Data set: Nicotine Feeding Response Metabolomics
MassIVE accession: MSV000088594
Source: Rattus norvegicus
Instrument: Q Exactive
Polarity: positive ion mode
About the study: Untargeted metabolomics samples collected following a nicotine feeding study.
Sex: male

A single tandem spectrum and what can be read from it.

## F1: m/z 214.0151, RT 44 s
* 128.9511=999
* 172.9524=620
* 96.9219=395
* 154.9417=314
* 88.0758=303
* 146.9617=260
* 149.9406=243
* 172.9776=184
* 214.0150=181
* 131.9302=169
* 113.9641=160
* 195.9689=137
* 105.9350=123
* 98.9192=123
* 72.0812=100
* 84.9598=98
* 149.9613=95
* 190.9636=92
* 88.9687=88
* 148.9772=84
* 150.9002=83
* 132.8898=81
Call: The ion is C6H9NNaO4S+. This ion alone may not settle the call. Much of the strong signal is not assigned to this ion.
